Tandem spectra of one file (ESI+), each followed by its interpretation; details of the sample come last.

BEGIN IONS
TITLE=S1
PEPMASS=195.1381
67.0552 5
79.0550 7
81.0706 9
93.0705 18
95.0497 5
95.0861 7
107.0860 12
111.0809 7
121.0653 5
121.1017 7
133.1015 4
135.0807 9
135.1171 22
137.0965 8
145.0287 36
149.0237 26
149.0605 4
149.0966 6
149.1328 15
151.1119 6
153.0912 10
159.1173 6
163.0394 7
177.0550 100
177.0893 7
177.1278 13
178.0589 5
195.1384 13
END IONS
Ion formula C12H19O2+; adduct and structure open. Some main peaks are unassigned, so the spectrum may be mixed. Retention time: 722 s.

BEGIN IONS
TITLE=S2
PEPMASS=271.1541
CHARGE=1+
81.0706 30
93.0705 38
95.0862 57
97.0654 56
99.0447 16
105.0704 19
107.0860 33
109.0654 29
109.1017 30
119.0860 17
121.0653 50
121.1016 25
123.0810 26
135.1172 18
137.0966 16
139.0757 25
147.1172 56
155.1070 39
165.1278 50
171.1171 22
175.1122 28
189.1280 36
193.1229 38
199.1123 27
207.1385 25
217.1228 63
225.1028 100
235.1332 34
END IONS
Ion formula probably C14H23O5+. A better scan would help confirm this. Retention time: 718 s.
Peak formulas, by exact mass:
  81.0706 C6H9+
  93.0705 C7H9+
  95.0862 C7H11+
  97.0654 C6H9O+
  99.0447 C5H7O2+
  105.0704 C8H9+
  107.0860 C8H11+
  109.0654 C7H9O+
  109.1017 C8H13+
  119.0860 C9H11+
  121.0653 C8H9O+
  121.1016 C9H13+
  123.0810 C8H11O+
  135.1172 C10H15+
  137.0966 C9H13O+
  139.0757 C8H11O2+
  147.1172 C11H15+
  155.1070 C9H15O2+
  165.1278 C11H17O+
  171.1171 C13H15+
  175.1122 C12H15O+ (C2H8O4 lost)
  189.1280 C13H17O+ (CH6O4 lost)
  193.1229 C12H17O2+ (C2H6O3 lost)
  199.1123 C14H15O+ (H8O4 lost)
  207.1385 C13H19O2+ (CH2O2 + H2O lost)
  217.1228 C14H17O2+ (3 H2O lost)
  235.1332 C14H19O3+ (2 H2O lost)

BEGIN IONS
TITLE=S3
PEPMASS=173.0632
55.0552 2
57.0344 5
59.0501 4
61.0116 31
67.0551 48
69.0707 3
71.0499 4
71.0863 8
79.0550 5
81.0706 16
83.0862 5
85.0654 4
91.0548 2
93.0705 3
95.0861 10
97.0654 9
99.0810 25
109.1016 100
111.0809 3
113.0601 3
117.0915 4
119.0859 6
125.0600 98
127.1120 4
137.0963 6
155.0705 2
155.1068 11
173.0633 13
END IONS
C8H13O2S+; most likely C8H12O2S as [M+H]+. No structure assigned. Retention time: 712 s.
Peak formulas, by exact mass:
  57.0344 C3H5O+
  61.0116 C2H5S+
  67.0551 C5H7+
  71.0863 C5H11+
  79.0550 C6H7+ (C2H6O2S lost)
  81.0706 C6H9+ (C2H4O2S lost)
  83.0862 C6H11+ (C2H2O2S lost)
  95.0861 C7H11+ (CH2O2S lost)
  97.0654 C6H9O+ (C2H4OS lost)
  99.0810 C6H11O+ (C2H2OS lost)
  109.1016 C8H13+ (O2S lost)
  125.0600 C7H9O2+ (CH4S lost)
  173.0633 C8H13O2S+ (precursor)

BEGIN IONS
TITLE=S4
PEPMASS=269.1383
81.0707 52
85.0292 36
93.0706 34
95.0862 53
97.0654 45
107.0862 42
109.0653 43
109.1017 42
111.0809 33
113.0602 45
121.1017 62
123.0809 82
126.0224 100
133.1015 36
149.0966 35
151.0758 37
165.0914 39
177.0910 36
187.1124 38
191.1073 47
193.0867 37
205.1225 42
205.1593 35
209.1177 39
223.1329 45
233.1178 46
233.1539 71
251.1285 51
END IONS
Ion formula C14H21O5+; adduct and structure open. A better scan would help confirm this. Retention time: 716 s.
Peak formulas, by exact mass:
  81.0707 C6H9+
  85.0292 C4H5O2+
  93.0706 C7H9+
  95.0862 C7H11+
  97.0654 C6H9O+
  107.0862 C8H11+
  109.0653 C7H9O+
  109.1017 C8H13+
  111.0809 C7H11O+
  113.0602 C6H9O2+
  121.1017 C9H13+
  123.0809 C8H11O+
  133.1015 C10H13+
  149.0966 C10H13O+
  151.0758 C9H11O2+
  165.0914 C10H13O2+
  177.0910 C11H13O2+ (C3H8O3 lost)
  187.1124 C13H15O+ (CH6O4 lost)
  191.1073 C12H15O2+ (C2H6O3 lost)
  193.0867 C11H13O3+ (C3H8O2 lost)
  205.1225 C13H17O2+ (CH2O2 + H2O lost)
  209.1177 C12H17O3+ (C2H4O2 lost)
  223.1329 C13H19O3+ (CH2O2 lost)
  233.1178 C14H17O3+ (2 H2O lost)
  251.1285 C14H19O4+ (H2O lost)

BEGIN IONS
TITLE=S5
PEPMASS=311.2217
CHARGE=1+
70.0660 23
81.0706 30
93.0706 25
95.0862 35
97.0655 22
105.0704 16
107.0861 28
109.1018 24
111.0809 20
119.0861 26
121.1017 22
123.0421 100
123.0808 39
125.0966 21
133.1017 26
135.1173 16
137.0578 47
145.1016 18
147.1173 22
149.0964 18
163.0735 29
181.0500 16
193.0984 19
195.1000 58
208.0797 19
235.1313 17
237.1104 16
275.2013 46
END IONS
Neutral losses: 2 H2O to 275.2013. Fragments with one fitting formula: 147.1173 C11H15+, 135.1173 C10H15+, 133.1017 C10H13+, 121.1017 C9H13+, 119.0861 C9H11+, 109.1018 C8H13+, 107.0861 C8H11+, 105.0704 C8H9+, 97.0655 C6H9O+, 95.0862 C7H11+, 93.0706 C7H9+, 81.0706 C6H9+, 70.0660 C4H8N+. Often a marker: 70.0660 (proline immonium); isomers are possible. Retention time: 718 s.

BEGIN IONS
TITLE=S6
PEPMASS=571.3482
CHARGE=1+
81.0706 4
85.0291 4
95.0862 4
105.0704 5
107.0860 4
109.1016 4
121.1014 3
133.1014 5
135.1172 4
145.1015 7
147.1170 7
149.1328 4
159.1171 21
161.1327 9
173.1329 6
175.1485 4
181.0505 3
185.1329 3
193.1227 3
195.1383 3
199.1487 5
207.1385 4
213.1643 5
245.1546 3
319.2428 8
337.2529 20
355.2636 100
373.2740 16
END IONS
C30H51O10+; most likely C30H50O10 as [M+H]+. No structure assigned. Some main peaks are unassigned, so the spectrum may be mixed. Retention time: 719 s.

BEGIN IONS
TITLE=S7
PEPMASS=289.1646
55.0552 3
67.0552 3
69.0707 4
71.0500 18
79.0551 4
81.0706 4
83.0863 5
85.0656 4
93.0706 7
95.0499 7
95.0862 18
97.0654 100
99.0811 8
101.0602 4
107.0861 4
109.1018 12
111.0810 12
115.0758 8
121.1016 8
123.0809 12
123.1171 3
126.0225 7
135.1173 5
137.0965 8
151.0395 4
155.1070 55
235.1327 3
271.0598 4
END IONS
Ion formula probably C14H25O6+. Retention time: 717 s.
Peak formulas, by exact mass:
  69.0707 C5H9+
  71.0500 C4H7O+
  81.0706 C6H9+
  83.0863 C6H11+
  93.0706 C7H9+
  95.0499 C6H7O+
  95.0862 C7H11+
  97.0654 C6H9O+
  99.0811 C6H11O+
  101.0602 C5H9O2+
  107.0861 C8H11+
  109.1018 C8H13+
  111.0810 C7H11O+
  115.0758 C6H11O2+
  121.1016 C9H13+
  123.0809 C8H11O+
  135.1173 C10H15+
  137.0965 C9H13O+
  155.1070 C9H15O2+

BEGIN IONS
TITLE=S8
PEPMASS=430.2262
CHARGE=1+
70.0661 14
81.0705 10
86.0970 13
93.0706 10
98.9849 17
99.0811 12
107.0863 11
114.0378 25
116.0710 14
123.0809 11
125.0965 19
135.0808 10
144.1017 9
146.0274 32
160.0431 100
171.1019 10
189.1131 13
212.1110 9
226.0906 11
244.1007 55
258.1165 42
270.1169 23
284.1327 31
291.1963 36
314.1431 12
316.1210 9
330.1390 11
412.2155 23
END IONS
C21H36NO6S+; most likely C21H35NO6S as [M+H]+. No structure assigned. Retention time: 716 s.
Peak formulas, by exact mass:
  70.0661 C4H8N+
  81.0705 C6H9+
  86.0970 C5H12N+
  93.0706 C7H9+
  99.0811 C6H11O+
  107.0863 C8H11+
  114.0378 C5H8NS+
  116.0710 C5H10NO2+
  123.0809 C8H11O+
  125.0965 C8H13O+
  135.0808 C9H11O+
  144.1017 C7H14NO2+
  146.0274 C5H8NO2S+
  160.0431 C6H10NO2S+
  171.1019 C9H15O3+
  189.1131 C9H17O4+
  212.1110 C11H18NOS+
  226.0906 C11H16NO2S+
  244.1007 C11H18NO3S+
  258.1165 C12H20NO3S+
  270.1169 C13H20NO3S+
  284.1327 C14H22NO3S+
  291.1963 C18H27O3+
  314.1431 C15H24NO4S+
  316.1210 C14H22NO5S+
  330.1390 C15H24NO5S+
  412.2155 C21H34NO5S+ (H2O lost)

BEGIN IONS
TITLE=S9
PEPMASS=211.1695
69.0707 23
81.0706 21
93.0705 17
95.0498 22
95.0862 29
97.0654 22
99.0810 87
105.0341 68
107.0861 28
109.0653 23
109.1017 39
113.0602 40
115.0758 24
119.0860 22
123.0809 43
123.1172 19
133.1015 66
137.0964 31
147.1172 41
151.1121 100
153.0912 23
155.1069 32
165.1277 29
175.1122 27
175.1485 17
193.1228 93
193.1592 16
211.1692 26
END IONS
C13H23O2+; most likely C13H22O2 as [M+H]+. No structure assigned. Retention time: 715 s.
Peak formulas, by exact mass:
  69.0707 C5H9+
  81.0706 C6H9+
  93.0705 C7H9+
  95.0498 C6H7O+
  95.0862 C7H11+
  97.0654 C6H9O+
  99.0810 C6H11O+
  107.0861 C8H11+
  109.0653 C7H9O+
  109.1017 C8H13+
  113.0602 C6H9O2+ (C7H14 lost)
  115.0758 C6H11O2+ (C7H12 lost)
  123.0809 C8H11O+ (C5H12O lost)
  123.1172 C9H15+ (C4H8O2 lost)
  133.1015 C10H13+ (C3H10O2 lost)
  137.0964 C9H13O+ (C4H10O lost)
  147.1172 C11H15+ (C2H8O2 lost)
  151.1121 C10H15O+ (C3H8O lost)
  153.0912 C9H13O2+ (C4H10 lost)
  155.1069 C9H15O2+ (C4H8 lost)
  165.1277 C11H17O+ (C2H6O lost)
  175.1485 C13H19+ (2 H2O lost)
  193.1592 C13H21O+ (H2O lost)
  211.1692 C13H23O2+ (precursor)

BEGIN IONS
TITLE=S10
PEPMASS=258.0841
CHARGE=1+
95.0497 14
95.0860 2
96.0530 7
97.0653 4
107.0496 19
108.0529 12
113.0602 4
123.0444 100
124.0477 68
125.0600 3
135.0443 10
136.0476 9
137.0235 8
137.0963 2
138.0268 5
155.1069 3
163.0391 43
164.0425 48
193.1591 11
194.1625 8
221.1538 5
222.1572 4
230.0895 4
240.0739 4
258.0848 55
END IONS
Fragments with one fitting formula: 95.0497 C6H7O+. Retention time: 719 s.

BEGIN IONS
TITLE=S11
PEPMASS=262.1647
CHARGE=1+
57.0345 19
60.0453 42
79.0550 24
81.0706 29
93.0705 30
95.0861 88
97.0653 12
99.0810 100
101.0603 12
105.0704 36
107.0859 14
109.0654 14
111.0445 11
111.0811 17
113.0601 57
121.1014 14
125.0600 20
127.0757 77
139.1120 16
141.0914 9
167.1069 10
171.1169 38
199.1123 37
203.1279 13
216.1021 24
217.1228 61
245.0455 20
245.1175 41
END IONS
Ion formula probably C12H24NO5+. A better scan would help confirm this. Retention time: 716 s.
Peak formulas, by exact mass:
  57.0345 C3H5O+
  79.0550 C6H7+
  81.0706 C6H9+
  93.0705 C7H9+
  95.0861 C7H11+
  97.0653 C6H9O+
  99.0810 C6H11O+
  101.0603 C5H9O2+
  105.0704 C8H9+
  107.0859 C8H11+
  109.0654 C7H9O+
  111.0445 C6H7O2+
  111.0811 C7H11O+
  113.0601 C6H9O2+
  121.1014 C9H13+
  125.0600 C7H9O2+
  127.0757 C7H11O2+
  139.1120 C9H15O+
  141.0914 C8H13O2+
  167.1069 C10H15O2+ (C2H9NO3 lost)
  203.1279 C10H19O4+ (C2H5NO lost)

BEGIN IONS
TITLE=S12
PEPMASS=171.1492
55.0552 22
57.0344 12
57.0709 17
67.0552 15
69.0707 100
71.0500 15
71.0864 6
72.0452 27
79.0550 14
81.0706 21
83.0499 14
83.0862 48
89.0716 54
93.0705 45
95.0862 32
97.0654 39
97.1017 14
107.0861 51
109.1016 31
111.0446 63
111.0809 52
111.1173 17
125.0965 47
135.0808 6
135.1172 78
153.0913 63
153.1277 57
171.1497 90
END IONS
C9H19N2O+; most likely C9H18N2O as [M+H]+. No structure assigned. A better scan would help confirm this. Retention time: 717 s.
Peak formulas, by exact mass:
  55.0552 C4H7+
  57.0344 C3H5O+
  57.0709 C4H9+
  67.0552 C5H7+
  69.0707 C5H9+
  71.0500 C4H7O+
  71.0864 C5H11+
  72.0452 C3H6NO+ (C6H13N lost)
  79.0550 C6H7+ (C3H12N2O lost)
  81.0706 C6H9+ (C3H10N2O lost)
  83.0499 C5H7O+ (C4H12N2 lost)
  83.0862 C6H11+ (C3H8N2O lost)
  89.0716 C3H9N2O+ (C6H10 lost)
  93.0705 C7H9+ (C2H10N2O lost)
  95.0862 C7H11+ (C2H8N2O lost)
  97.0654 C6H9O+ (C3H10N2 lost)
  97.1017 C7H13+ (C2H6N2O lost)
  107.0861 C8H11+ (CH8N2O lost)
  109.1016 C8H13+ (CH6N2O lost)
  111.0809 C7H11O+ (C2H8N2 lost)
  111.1173 C8H15+ (CH4N2O lost)
  125.0965 C8H13O+ (CH6N2 lost)
  171.1497 C9H19N2O+ (precursor)
Chance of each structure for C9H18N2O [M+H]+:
  3-Cyclohexyl-1,1-dimethylurea, CN(C)C(=O)NC1CCCCC1 0.20
  none of these 0.80

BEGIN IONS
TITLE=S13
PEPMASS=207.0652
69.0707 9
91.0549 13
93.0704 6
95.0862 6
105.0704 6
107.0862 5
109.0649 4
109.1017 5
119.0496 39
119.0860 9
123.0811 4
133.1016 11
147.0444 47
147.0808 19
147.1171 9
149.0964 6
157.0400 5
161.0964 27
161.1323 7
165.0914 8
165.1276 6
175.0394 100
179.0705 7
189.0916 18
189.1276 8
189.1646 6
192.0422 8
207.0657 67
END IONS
Likely Sinapic acid, COc1cc(C=CC(=O)O)cc(OC)c1O (C11H12O5, [M+H-H2O]+). A better scan would help confirm this. Retention time: 720 s.
Peak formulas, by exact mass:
  91.0549 C7H7+ benzyl/tropylium
  93.0704 C7H9+
  105.0704 C8H9+
  107.0862 C8H11+ (C3O4 lost)
  109.0649 C7H9O+ (C4H2O3 lost)
  119.0496 C8H7O+ (C3H4O3 lost)
  119.0860 C9H11+ (C2O4 lost)
  123.0811 C8H11O+ (C3O3 lost)
  147.0444 C9H7O2+ coumaroyl acylium
  175.0394 C10H7O3+ (CH4O lost)
  179.0705 C10H11O3+ (CO lost)
  207.0657 C11H11O4+ (precursor)
Chance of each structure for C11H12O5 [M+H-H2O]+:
  Sinapic acid, COc1cc(C=CC(=O)O)cc(OC)c1O 0.74
  none of these 0.26

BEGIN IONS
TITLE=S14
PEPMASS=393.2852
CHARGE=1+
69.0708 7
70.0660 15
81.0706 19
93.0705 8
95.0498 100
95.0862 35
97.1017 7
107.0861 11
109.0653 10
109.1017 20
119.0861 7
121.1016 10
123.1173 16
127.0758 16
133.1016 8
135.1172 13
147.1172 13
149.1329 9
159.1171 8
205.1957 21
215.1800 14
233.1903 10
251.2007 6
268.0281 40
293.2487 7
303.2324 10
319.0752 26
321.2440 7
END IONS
Fragments with one fitting formula: 159.1171 C12H15+, 149.1329 C11H17+, 147.1172 C11H15+, 135.1172 C10H15+, 133.1016 C10H13+, 123.1173 C9H15+, 121.1016 C9H13+, 119.0861 C9H11+, 109.1017 C8H13+, 107.0861 C8H11+, 97.1017 C7H13+, 95.0862 C7H11+, 95.0498 C6H7O+, 93.0705 C7H9+, 81.0706 C6H9+, 70.0660 C4H8N+, 69.0708 C5H9+. Often a marker: 70.0660 (proline immonium); isomers are possible. Retention time: 707 s.

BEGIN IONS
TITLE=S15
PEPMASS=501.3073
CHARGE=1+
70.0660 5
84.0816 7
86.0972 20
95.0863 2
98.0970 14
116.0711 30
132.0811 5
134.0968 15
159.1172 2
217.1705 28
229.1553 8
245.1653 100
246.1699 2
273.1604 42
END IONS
Fragments with one fitting formula: 134.0968 C9H12N+, 132.0811 C9H10N+, 116.0711 C5H10NO2+, 98.0970 C6H12N+, 86.0972 C5H12N+, 84.0816 C5H10N+. Often a marker: 86.0972 (leucine or isoleucine immonium); isomers are possible. Formula candidates: C27H41N4O5+ (score 0.11, explains 100%). Retention time: 719 s.

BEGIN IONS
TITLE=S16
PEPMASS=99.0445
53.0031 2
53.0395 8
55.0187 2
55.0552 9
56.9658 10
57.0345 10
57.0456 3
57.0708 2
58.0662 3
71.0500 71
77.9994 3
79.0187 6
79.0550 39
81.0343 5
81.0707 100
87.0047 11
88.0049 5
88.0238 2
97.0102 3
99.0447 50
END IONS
Ion formula probably C5H7O2+. Retention time: 714 s.

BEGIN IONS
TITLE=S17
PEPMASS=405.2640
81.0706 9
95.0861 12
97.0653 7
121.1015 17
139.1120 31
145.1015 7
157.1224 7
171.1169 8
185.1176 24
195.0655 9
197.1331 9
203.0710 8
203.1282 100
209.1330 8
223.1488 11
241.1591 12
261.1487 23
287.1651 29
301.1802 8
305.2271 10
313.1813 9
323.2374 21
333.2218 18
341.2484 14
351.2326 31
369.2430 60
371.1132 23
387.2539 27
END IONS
Ion formula C24H37O5+; adduct and structure open. Likely class: Steroids and steroid derivatives. A better scan would help confirm this. Retention time: 716 s.
Peak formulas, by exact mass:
  81.0706 C6H9+
  95.0861 C7H11+
  97.0653 C6H9O+
  121.1015 C9H13+
  139.1120 C9H15O+
  145.1015 C11H13+
  157.1224 C9H17O2+
  171.1169 C13H15+
  185.1176 C10H17O3+
  195.0655 C10H11O4+
  197.1331 C15H17+
  203.0710 C12H11O3+
  203.1282 C10H19O4+
  209.1330 C16H17+
  241.1591 C17H21O+
  261.1487 C16H21O3+
  287.1651 C18H23O3+
  301.1802 C19H25O3+
  305.2271 C23H29+
  323.2374 C23H31O+ (CH6O4 lost)
  333.2218 C24H29O+ (H8O4 lost)
  341.2484 C23H33O2+ (CH2O2 + H2O lost)
  351.2326 C24H31O2+ (3 H2O lost)
  369.2430 C24H33O3+ (2 H2O lost)
  387.2539 C24H35O4+ (H2O lost)

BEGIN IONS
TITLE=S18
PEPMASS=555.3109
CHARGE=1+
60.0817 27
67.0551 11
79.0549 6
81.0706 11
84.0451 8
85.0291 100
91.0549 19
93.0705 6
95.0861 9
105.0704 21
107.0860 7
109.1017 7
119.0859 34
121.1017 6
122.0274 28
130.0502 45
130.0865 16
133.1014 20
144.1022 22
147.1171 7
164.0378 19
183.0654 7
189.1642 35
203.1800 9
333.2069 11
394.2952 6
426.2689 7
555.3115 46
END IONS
Fragments with one fitting formula: 147.1171 C11H15+, 133.1014 C10H13+, 130.0502 C5H8NO3+, 121.1017 C9H13+, 119.0859 C9H11+, 109.1017 C8H13+, 107.0860 C8H11+, 105.0704 C8H9+, 95.0861 C7H11+, 93.0705 C7H9+, 91.0549 C7H7+, 85.0291 C4H5O2+, 84.0451 C4H6NO+, 81.0706 C6H9+, 79.0549 C6H7+, 67.0551 C5H7+, 60.0817 C3H10N+. Often a marker: 91.0549 (benzyl or tropylium), 85.0291 (the acylcarnitine marker); isomers are possible. Formula candidates: C28H47N2O7S+ (score 0.15, explains 100%). Retention time: 705 s.

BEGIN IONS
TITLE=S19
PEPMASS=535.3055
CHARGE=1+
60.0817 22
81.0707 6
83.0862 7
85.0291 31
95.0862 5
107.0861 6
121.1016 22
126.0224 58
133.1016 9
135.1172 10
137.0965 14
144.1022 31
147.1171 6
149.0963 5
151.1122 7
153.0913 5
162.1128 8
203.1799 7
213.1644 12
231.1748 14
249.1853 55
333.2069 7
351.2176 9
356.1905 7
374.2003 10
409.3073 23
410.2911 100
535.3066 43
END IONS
C25H47N2O8S+; most likely C25H46N2O8S as [M+H]+. No structure assigned. Retention time: 718 s.
Peak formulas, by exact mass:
  60.0817 C3H10N+
  81.0707 C6H9+
  83.0862 C6H11+
  85.0291 C4H5O2+
  95.0862 C7H11+
  107.0861 C8H11+
  121.1016 C9H13+
  126.0224 C2H8NO3S+
  133.1016 C10H13+
  135.1172 C10H15+
  137.0965 C9H13O+
  144.1022 C7H14NO2+
  147.1171 C11H15+
  149.0963 C10H13O+
  151.1122 C10H15O+
  153.0913 C9H13O2+
  162.1128 C7H16NO3+
  203.1799 C15H23+
  213.1644 C16H21+
  231.1748 C16H23O+
  249.1853 C16H25O2+
  351.2176 C20H31O5+
  356.1905 C18H30NO4S+
  374.2003 C18H32NO5S+
  409.3073 C23H41N2O4+
  410.2911 C23H40NO5+
  535.3066 C25H47N2O8S+ (precursor)
Chance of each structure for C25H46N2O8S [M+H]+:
  C[N+](C)(C)CC(CC(=O)[O-])OC(=O)CCCCCCCC=CCCCCCC(=O)NCCS(=O)(=O)O (in silico) 0.18
  none of these 0.82

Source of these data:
Source: Mus musculus
MS platform: Q-Exactive
Study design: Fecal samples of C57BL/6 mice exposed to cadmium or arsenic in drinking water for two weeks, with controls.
Time: 2 weeks exposure
Strain: C57BL/6
Medium: drinking water
Material: feces
Method: nanoLC Q-Exactive positive DDA
Data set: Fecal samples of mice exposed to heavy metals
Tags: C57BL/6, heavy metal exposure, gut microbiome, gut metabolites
